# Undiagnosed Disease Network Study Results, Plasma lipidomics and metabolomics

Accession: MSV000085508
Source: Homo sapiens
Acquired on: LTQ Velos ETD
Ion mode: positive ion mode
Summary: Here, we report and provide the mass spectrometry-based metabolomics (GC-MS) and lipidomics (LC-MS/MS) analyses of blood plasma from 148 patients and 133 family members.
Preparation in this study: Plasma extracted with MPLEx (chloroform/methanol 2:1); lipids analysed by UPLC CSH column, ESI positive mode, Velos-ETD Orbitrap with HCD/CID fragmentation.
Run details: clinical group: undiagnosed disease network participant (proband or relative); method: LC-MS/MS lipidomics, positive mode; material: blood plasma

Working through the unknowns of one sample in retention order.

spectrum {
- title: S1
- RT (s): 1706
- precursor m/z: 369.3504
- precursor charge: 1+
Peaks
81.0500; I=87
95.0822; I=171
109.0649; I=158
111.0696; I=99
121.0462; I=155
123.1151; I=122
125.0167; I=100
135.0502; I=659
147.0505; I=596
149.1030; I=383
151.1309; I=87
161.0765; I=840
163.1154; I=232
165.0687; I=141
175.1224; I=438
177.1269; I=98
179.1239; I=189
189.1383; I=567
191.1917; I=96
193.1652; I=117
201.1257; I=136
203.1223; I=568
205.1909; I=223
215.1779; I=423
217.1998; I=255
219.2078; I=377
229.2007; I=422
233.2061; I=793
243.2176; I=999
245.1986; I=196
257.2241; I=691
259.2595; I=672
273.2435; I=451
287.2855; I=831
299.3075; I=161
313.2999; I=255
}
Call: Best ion formula, uncertain: C27H45+. A better scan would help confirm this. Much of the strong signal is not assigned to this ion.

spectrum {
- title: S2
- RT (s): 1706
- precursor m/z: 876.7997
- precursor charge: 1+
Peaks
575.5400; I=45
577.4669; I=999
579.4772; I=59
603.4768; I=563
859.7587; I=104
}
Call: Best ion formula, uncertain: C55H106NO6+. A better scan would help confirm this.

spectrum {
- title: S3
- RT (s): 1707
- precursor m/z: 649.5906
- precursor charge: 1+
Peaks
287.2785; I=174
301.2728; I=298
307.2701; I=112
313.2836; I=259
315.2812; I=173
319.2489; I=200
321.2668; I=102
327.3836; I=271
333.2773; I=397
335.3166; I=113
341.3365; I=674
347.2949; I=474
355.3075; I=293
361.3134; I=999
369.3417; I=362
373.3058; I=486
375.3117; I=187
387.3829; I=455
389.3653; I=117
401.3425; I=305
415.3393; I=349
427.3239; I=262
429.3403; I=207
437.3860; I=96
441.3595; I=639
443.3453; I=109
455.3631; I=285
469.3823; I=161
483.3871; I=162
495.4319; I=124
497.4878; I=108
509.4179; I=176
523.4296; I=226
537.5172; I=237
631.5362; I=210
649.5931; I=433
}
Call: Best ion formula, uncertain: C45H77O2+. A better scan would help confirm this. Much of the strong signal is not assigned to this ion.

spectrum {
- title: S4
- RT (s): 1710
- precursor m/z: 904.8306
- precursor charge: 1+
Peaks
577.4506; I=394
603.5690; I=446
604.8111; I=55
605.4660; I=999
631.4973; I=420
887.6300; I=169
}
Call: Best ion formula, uncertain: C57H110NO6+. Much of the strong signal is not assigned to this ion.

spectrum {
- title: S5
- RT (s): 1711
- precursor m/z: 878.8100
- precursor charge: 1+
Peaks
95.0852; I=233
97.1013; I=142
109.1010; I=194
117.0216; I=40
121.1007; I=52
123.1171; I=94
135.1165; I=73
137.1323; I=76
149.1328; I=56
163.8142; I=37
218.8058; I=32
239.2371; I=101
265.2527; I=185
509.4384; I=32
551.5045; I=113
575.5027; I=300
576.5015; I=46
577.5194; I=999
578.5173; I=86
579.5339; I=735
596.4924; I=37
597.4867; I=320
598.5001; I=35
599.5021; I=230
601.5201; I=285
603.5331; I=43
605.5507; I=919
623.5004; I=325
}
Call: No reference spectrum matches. No formula scored well. By mass alone: 149.1328 C11H17+, 137.1323 C10H17+, 135.1165 C10H15+, 123.1171 C9H15+, 121.1007 C9H13+, 109.1010 C8H13+, 97.1013 C7H13+, 95.0852 C7H11+.

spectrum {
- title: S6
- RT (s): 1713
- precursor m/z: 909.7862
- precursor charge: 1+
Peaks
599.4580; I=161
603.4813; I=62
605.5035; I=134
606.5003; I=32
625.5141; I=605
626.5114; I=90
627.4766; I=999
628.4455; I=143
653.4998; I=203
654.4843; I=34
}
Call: The ion is C57H106NaO6+. A better scan would help confirm this.

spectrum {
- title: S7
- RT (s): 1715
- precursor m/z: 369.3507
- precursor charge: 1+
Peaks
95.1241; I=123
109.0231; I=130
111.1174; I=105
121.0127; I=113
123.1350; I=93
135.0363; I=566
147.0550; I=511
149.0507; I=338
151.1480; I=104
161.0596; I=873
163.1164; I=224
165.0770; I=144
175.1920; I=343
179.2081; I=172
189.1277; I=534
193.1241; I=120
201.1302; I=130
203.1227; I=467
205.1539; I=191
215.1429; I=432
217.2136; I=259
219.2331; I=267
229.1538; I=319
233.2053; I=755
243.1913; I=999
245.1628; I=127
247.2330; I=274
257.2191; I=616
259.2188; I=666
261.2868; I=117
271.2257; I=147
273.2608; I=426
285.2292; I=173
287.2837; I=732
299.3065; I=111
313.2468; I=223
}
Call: The ion is C27H45+. A better scan would help confirm this. Much of the strong signal is not assigned to this ion.

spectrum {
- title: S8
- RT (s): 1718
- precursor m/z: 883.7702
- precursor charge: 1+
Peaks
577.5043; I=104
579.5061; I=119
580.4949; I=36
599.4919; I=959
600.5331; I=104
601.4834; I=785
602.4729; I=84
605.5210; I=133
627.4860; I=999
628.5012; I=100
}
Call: Best ion formula, uncertain: C55H104NaO6+. A better scan would help confirm this.

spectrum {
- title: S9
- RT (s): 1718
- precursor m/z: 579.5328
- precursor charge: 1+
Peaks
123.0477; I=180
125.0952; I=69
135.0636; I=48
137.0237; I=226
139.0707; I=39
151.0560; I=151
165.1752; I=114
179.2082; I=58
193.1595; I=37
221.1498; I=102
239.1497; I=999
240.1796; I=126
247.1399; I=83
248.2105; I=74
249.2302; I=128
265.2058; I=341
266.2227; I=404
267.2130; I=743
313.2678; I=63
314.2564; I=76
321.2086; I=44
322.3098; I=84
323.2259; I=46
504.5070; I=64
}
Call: The ion is C37H71O4+. A better scan would help confirm this.

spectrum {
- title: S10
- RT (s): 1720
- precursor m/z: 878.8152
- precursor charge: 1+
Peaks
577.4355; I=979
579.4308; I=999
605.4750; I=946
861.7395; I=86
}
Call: The ion is C55H108NO6+. A better scan would help confirm this. Much of the strong signal is not assigned to this ion.

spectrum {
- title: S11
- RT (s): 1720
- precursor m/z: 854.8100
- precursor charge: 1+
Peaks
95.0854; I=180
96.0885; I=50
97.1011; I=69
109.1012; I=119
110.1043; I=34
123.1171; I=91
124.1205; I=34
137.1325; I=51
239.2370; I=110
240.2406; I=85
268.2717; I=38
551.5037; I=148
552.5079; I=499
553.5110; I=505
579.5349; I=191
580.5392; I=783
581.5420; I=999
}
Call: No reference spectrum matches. No formula scored well. By mass alone: 137.1325 C10H17+, 123.1171 C9H15+, 109.1012 C8H13+, 97.1011 C7H13+, 95.0854 C7H11+.

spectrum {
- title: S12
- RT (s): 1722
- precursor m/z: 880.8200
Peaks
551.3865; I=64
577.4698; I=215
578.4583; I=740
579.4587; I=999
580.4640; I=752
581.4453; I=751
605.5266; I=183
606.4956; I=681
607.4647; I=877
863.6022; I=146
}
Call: Best ion formula, uncertain: C55H108NO6+. What was isolated is the M+2 isotope of that ion.

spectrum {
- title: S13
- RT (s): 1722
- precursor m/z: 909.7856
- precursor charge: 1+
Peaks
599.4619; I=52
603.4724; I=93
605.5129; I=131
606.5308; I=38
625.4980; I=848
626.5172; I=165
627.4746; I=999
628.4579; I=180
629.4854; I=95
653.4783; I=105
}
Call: The ion is C57H106NaO6+. A better scan would help confirm this. Much of the strong signal is not assigned to this ion.

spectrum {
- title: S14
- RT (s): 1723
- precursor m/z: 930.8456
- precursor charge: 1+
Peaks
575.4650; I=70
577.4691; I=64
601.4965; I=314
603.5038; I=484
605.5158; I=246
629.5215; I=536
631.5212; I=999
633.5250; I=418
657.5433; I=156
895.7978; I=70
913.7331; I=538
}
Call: The ion is C59H112NO6+. Much of the strong signal is not assigned to this ion.

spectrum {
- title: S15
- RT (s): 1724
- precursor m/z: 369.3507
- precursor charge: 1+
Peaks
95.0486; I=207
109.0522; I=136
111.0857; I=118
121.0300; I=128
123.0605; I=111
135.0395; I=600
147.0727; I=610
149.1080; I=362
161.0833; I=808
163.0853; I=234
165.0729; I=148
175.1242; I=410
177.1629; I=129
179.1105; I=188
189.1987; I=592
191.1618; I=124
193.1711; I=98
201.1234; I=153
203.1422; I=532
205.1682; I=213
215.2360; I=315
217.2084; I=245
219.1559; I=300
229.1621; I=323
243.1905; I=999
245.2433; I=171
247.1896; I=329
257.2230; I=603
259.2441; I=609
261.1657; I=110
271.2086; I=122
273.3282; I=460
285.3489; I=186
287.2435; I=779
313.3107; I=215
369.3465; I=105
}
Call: The ion is C27H45+. A better scan would help confirm this. Much of the strong signal is not assigned to this ion.

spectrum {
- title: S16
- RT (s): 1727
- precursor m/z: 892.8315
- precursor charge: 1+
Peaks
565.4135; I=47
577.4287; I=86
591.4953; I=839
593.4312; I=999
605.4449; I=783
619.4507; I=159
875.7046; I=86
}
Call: Best ion formula, uncertain: C56H110NO6+. Much of the strong signal is not assigned to this ion.
